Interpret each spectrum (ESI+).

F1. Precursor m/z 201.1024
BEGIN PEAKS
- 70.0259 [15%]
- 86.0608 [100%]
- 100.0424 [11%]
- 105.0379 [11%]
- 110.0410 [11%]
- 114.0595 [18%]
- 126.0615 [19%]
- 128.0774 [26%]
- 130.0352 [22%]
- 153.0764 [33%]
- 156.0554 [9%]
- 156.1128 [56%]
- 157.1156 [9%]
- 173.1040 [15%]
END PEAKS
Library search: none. Formula: undetermined. By mass alone: 156.0554 C9H6N3+. Retention 36 s.

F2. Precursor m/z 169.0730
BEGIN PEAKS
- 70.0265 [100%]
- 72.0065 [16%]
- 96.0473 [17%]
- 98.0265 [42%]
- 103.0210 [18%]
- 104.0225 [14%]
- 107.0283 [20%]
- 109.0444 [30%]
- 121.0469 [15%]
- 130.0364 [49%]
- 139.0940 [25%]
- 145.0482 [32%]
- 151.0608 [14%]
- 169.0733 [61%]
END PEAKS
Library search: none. Formula: undetermined. Retention 36 s.

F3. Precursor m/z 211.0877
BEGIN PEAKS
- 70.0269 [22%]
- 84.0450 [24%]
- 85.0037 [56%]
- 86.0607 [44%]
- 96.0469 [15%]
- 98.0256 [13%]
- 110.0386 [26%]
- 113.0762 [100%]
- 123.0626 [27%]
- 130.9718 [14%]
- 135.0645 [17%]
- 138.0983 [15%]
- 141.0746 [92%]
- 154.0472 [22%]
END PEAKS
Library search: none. Formula: undetermined. Retention 40 s.

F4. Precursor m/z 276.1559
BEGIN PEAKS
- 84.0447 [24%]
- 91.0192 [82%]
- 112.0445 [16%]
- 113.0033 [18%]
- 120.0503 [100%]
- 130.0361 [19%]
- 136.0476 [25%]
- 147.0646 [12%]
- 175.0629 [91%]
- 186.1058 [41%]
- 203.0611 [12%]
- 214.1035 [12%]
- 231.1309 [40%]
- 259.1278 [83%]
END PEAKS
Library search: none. Formula: undetermined. Precursor loses NH3 to 259.1278. By mass alone: 84.0447 C4H6NO+. Commonly read as 84.0447 (glutamate or glutamine fragment), though other structures fit. Retention 42 s.

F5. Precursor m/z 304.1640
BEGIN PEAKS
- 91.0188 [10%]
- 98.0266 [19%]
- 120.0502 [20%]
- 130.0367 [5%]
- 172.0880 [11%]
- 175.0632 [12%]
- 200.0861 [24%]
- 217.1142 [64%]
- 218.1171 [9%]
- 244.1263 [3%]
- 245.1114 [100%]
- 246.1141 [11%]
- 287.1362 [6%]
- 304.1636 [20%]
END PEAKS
Probably not a sample metabolite as such: magnesium adduct ion, MgC14H29O3Cl+. This scan alone may not settle the call. Retention 59 s.

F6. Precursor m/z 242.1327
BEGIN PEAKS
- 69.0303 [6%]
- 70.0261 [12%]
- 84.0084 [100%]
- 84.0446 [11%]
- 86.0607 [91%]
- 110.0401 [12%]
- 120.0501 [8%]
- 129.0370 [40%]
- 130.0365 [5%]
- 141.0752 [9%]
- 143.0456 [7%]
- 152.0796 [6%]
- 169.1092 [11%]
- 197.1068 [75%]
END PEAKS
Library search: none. Formula: undetermined. By mass alone: 84.0446 C4H6NO+. Retention 59 s.

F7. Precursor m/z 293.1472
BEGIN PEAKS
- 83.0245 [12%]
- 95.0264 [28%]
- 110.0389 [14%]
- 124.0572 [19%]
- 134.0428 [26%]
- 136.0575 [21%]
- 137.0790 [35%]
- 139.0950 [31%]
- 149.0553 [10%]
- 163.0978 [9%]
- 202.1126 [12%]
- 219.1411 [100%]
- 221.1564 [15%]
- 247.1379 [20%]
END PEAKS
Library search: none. Formula: undetermined. By mass alone: 163.0978 C8H11N4+, 83.0245 C3H3N2O+. Retention 59 s.

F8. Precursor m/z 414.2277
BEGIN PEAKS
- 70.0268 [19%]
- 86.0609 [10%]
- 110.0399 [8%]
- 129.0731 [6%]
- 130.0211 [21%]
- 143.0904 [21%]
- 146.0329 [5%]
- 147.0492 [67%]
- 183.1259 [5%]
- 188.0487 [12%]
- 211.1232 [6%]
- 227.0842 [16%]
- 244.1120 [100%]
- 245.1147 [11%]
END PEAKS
Probably not a sample metabolite as such: magnesium adduct ion, MgC18H36N3O4S+. Retention 60 s.

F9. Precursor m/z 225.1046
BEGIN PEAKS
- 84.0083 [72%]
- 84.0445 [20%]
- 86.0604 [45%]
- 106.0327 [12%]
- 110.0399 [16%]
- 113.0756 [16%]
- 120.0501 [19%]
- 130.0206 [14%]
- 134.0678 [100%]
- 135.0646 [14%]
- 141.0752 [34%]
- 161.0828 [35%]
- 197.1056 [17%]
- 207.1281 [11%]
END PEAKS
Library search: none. Formula: undetermined. By mass alone: 86.0604 C4H8NO+, 84.0445 C4H6NO+. Commonly read as 84.0445 (glutamate or glutamine fragment), though other structures fit. Retention 68 s.

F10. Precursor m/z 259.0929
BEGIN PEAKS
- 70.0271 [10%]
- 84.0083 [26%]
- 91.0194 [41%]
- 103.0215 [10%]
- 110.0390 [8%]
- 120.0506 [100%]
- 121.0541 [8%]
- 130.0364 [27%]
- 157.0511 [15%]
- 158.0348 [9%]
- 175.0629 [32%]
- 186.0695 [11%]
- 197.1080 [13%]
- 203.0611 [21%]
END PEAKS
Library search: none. Formula: undetermined. By mass alone: 157.0511 C8H5N4+, 84.0083 C3H2NO2+. Retention 70 s.

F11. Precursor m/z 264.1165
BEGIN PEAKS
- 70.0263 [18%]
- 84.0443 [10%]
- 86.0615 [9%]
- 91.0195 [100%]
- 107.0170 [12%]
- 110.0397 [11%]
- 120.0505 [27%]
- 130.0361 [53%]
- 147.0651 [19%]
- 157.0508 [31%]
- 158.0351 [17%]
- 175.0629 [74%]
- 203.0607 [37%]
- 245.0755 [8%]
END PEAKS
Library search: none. Formula: undetermined. By mass alone: 84.0443 C4H6NO+. Retention 74 s.

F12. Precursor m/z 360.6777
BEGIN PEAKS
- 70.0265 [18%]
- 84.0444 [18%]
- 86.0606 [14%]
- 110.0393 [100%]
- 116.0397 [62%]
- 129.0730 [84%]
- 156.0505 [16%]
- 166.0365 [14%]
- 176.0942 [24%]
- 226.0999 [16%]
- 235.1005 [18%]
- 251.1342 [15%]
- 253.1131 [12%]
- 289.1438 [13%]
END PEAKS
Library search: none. Formula: undetermined. By mass alone: 84.0444 C4H6NO+. Commonly read as 84.0444 (glutamate or glutamine fragment), though other structures fit. Retention 74 s.

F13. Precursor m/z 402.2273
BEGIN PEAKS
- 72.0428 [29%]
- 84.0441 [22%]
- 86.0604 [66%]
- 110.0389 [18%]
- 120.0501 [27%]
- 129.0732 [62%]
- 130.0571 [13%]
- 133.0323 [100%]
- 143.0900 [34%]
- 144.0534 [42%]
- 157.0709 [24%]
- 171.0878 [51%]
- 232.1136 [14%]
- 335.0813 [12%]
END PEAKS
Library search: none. Formula: undetermined. By mass alone: 171.0878 C6H11N4O2+, 86.0604 C4H8NO+, 84.0441 C4H6NO+. Commonly read as 84.0441 (glutamate or glutamine fragment), though other structures fit. Retention 78 s.

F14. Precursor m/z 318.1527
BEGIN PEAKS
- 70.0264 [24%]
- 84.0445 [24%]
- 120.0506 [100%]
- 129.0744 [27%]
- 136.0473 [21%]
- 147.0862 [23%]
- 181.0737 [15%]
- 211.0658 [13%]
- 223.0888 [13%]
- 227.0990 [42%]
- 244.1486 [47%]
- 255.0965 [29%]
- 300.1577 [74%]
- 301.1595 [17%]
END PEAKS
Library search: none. Formula: undetermined. By mass alone: 84.0445 C4H6NO+. Commonly read as 84.0445 (glutamate or glutamine fragment), though other structures fit. Retention 81 s.

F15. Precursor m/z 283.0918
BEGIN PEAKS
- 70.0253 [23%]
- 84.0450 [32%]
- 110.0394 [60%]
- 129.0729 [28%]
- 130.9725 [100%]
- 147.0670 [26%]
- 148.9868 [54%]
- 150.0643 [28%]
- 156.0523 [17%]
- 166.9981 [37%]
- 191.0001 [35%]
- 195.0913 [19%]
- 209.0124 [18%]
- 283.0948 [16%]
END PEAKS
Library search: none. Formula: undetermined. By mass alone: 147.0670 C7H7N4+. Retention 89 s.

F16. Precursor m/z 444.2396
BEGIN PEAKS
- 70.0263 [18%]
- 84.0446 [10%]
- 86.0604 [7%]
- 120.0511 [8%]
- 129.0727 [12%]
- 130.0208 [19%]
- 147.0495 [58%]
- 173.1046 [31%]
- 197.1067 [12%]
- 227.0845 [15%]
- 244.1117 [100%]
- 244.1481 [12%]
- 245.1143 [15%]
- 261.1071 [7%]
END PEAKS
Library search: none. Formula: undetermined. By mass alone: 86.0604 C4H8NO+, 84.0446 C4H6NO+. Retention 93 s.

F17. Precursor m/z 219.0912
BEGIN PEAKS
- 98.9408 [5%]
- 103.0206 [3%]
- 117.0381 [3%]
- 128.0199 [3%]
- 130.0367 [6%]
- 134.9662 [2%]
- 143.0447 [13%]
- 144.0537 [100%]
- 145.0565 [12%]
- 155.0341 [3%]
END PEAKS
Reads as inorganic or metal-containing ion. This scan alone may not settle the call. Retention 95 s.

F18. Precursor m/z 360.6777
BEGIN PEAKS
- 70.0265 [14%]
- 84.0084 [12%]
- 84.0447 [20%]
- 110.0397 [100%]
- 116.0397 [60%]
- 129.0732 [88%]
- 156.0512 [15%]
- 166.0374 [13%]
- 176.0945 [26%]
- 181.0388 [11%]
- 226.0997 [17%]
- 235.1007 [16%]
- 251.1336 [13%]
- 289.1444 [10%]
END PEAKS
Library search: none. Formula: undetermined. By mass alone: 84.0447 C4H6NO+, 84.0084 C3H2NO2+. Commonly read as 84.0447 (glutamate or glutamine fragment), though other structures fit. Retention 99 s.

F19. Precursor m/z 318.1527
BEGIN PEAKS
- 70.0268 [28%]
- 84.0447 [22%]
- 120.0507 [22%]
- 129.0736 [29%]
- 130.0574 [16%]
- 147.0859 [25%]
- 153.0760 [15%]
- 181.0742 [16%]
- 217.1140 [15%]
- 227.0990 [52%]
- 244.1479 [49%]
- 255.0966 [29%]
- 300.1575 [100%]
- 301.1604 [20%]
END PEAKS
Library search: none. Formula: undetermined. By mass alone: 153.0760 C5H13O5+, 84.0447 C4H6NO+. Commonly read as 84.0447 (glutamate or glutamine fragment), though other structures fit. Retention 107 s.

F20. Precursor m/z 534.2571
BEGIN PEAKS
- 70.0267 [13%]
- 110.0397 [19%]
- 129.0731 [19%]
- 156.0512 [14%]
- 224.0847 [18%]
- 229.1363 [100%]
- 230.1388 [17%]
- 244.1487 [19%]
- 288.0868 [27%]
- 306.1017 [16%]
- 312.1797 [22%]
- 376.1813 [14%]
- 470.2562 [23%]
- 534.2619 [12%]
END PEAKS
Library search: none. Formula: undetermined. Retention 128 s.

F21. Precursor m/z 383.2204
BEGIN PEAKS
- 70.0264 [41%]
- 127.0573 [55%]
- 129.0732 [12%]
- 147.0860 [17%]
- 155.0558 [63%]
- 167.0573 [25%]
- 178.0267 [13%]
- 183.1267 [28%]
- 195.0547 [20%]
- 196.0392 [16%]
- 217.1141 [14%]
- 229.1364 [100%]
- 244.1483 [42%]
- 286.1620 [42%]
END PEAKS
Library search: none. Formula: undetermined. Retention 135 s.

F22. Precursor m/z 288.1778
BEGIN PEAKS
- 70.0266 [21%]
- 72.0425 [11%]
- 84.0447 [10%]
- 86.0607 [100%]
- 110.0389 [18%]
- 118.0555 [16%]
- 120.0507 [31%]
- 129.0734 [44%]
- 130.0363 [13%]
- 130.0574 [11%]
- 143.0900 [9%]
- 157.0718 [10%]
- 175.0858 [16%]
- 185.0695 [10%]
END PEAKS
Probably not a sample metabolite as such: magnesium adduct ion, MgC11H26N3O4+. Retention 140 s.

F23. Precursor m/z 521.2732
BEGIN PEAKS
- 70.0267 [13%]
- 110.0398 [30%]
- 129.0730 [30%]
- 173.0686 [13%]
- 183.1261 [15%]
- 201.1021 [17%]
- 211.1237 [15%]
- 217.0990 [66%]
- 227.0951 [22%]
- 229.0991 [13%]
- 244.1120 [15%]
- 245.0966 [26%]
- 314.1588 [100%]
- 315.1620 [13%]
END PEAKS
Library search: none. Formula: undetermined. Retention 150 s.

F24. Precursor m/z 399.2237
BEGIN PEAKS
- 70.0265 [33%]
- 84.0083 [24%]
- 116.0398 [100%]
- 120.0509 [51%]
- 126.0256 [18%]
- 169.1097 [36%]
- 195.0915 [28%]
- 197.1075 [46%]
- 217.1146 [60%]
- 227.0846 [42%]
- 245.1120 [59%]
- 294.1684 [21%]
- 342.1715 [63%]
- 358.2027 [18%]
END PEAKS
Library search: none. Formula: undetermined. By mass alone: 84.0083 C3H2NO2+. Retention 192 s.

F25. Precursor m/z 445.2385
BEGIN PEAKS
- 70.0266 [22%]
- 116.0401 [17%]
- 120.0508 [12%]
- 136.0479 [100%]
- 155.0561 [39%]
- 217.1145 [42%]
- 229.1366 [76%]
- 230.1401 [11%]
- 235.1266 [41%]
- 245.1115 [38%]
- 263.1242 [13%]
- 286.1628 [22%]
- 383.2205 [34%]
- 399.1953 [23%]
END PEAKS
Probably not a sample metabolite as such: magnesium adduct ion, MgC17H38N2O8Na+. Retention 205 s.

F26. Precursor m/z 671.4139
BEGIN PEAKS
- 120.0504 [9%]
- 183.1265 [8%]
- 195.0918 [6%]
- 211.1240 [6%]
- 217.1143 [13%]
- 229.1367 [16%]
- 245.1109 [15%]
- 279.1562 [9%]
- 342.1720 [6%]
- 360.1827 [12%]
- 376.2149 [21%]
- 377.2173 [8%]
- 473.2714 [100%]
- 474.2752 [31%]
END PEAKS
Tentative composition C35H55N6O7+. This spectrum alone may not be enough to confirm it. Retention 208 s.

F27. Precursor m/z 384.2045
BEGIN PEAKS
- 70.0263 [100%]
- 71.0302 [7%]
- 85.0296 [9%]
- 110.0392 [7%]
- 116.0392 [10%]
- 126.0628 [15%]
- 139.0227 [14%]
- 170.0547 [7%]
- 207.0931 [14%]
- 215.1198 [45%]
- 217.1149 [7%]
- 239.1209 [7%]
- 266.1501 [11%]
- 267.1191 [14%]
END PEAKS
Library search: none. Formula: undetermined. Retention 209 s.

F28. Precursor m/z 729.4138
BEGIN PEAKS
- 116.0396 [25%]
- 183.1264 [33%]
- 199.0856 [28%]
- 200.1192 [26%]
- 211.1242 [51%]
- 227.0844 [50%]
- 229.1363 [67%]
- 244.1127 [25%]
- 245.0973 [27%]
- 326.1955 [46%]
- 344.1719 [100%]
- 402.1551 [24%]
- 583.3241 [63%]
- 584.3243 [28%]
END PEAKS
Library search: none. Formula: undetermined. Retention 226 s.

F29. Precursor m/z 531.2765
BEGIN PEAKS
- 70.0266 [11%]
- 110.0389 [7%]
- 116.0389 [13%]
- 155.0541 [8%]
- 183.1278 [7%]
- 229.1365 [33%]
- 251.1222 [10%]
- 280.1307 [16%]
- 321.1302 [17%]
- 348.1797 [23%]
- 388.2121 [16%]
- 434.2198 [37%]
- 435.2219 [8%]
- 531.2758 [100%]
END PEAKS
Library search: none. Formula: undetermined. Retention 229 s.

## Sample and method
Organism listed for the study: Skin microbe isolates
MS platform: impact HD
Preparation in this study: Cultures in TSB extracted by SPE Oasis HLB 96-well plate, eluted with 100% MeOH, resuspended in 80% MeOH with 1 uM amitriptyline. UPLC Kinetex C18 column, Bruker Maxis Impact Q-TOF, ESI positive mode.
Medium: TSB
Setting: human skin isolate
Extract: SPE HLB, 100% MeOH elution
Material: culture extract of skin isolate
Dataset: Human Skin Microbiome Isolates
Repository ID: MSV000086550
